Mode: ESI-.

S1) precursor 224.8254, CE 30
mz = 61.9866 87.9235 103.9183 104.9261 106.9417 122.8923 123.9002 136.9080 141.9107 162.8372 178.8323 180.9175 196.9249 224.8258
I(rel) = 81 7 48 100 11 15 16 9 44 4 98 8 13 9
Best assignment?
Likely inorganic or metal-containing ion. The spectrum may be mixed. RT 14.4 min.

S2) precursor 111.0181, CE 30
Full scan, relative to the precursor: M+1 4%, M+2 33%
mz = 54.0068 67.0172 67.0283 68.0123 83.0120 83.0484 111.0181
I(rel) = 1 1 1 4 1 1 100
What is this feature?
Precursor loses HNCO to 68.0123, CO2 to 67.0283. RT 15.0 min.

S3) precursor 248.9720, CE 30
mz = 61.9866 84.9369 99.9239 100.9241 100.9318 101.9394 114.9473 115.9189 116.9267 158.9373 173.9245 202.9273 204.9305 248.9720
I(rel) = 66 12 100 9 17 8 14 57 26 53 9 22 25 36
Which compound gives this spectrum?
Likely inorganic or metal-containing ion. RT 13.5 min.

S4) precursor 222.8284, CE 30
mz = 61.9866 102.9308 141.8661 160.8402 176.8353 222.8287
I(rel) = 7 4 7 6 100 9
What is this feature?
Likely inorganic or metal-containing ion. RT 14.4 min.

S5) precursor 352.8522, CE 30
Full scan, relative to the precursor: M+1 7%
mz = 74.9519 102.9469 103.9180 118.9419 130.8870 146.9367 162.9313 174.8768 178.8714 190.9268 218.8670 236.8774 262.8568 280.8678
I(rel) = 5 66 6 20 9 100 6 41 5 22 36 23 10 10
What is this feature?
Likely inorganic or metal-containing ion. RT 14.2 min.

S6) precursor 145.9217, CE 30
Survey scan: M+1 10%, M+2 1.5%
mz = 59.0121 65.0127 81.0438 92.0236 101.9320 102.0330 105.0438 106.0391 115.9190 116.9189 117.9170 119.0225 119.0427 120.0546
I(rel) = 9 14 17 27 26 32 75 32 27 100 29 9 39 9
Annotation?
Precursor loses CO2 to 101.9320. RT 13.2 min.

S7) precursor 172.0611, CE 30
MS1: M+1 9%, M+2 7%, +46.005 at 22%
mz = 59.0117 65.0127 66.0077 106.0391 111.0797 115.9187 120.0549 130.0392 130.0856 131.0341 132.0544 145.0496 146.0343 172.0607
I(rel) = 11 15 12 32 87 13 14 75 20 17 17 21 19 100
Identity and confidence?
Ion formula probably C7H10NO4-. This spectrum alone may not be enough to confirm it. Much of the strong signal is not assigned to this ion. RT 13.1 min.

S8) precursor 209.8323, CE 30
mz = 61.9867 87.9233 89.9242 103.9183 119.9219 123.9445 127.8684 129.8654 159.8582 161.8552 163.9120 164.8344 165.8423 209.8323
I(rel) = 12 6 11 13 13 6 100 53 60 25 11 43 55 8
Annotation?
Likely inorganic or metal-containing ion. RT 14.3 min.

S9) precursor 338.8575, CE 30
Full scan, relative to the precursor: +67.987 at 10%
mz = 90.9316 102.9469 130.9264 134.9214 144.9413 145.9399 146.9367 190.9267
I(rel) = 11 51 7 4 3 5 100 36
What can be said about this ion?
Likely inorganic or metal-containing ion. RT 13.5 min.

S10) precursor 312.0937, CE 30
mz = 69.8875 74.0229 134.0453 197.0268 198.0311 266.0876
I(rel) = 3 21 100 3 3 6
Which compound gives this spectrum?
Ion formula probably C11H14N5O6-. The spectrum may be mixed. RT 13.1 min.
Peaks:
  m/z 134.0453 C4H8NO4- (loss of C7H6N4O2)
  m/z 266.0876 C10H12N5O4- (loss of CH2O2)

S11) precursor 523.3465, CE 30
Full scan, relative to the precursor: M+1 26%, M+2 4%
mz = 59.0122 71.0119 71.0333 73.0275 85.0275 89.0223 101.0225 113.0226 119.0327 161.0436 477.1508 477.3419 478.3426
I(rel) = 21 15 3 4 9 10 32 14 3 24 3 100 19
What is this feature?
The ion is C26H51O10-. RT 13.0 min.

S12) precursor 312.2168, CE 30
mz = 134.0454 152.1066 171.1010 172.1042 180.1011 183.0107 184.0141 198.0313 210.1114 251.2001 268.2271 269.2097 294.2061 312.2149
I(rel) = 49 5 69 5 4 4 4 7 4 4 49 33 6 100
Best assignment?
Ion formula probably C17H30NO4-. The spectrum may be mixed. RT 13.2 min.
Peaks:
  m/z 134.0454 C4H8NO4- (loss of C13H22)
  m/z 152.1066 C9H14NO- (loss of C8H16O3)
  m/z 171.1010 C9H15O3- (loss of C8H15NO)
  m/z 180.1011 C10H14NO2- (loss of C7H16O2)
  m/z 210.1114 C11H16NO3- (loss of C6H14O)
  m/z 251.2001 C16H27O2- (loss of CH3NO2)
  m/z 268.2271 C16H30NO2- (loss of CO2)
  m/z 269.2097 C16H29O3- (loss of HNCO)
  m/z 294.2061 C17H28NO3- (loss of H2O)
  m/z 312.2149 C17H30NO4- (precursor)

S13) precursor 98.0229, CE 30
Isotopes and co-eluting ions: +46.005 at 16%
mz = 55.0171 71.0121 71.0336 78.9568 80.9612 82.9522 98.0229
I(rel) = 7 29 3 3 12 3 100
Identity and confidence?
Precursor loses HCN to 71.0121, HNCO to 55.0171. RT 14.1 min.

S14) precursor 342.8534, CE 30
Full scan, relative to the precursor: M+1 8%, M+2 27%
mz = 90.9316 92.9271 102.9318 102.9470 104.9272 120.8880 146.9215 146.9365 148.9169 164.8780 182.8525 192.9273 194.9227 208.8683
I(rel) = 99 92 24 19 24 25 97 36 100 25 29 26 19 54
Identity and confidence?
Likely inorganic or metal-containing ion. RT 13.5 min.

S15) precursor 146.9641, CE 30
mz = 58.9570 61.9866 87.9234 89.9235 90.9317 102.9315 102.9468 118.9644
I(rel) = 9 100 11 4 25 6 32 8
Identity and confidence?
Likely inorganic or metal-containing ion. This scan alone may not settle the call. RT 13.5 min.

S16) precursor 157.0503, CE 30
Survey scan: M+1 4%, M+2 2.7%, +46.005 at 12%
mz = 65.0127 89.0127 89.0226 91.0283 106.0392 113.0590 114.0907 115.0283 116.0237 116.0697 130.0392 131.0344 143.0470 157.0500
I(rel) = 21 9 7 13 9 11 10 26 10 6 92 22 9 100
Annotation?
Ion formula probably C7H9O4-. This spectrum alone may not be enough to confirm it. Much of the strong signal is not assigned to this ion. RT 13.1 min.

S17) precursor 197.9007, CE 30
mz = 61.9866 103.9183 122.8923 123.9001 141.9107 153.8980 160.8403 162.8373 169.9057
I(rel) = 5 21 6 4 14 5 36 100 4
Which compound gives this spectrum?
Likely inorganic or metal-containing ion. The spectrum may be mixed. RT 13.9 min.

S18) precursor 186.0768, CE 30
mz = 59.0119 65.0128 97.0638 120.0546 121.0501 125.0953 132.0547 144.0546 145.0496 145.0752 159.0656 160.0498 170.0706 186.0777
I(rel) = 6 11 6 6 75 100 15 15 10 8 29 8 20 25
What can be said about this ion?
No annotation. The spectrum may be mixed. RT 13.1 min.

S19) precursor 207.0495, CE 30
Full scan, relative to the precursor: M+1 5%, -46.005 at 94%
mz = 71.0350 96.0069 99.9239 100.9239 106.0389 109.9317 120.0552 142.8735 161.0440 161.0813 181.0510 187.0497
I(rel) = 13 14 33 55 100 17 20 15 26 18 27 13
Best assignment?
Precursor loses CH2O2 to 161.0440. RT 12.9 min.

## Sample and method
Organism: Homo sapiens
Preparation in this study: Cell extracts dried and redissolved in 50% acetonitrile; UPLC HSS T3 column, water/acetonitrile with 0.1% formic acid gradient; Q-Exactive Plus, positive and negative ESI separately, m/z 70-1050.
Sample: material: colorectal cancer cells; time: 72 h pyruvate deprivation; treatment: nicotinamide 10 mM for 6 h, then pyruvate deprivation; method: negative mode, HSS T3 reversed phase; genotype: wild type (negative control shRNA); strain: RKO
Dataset: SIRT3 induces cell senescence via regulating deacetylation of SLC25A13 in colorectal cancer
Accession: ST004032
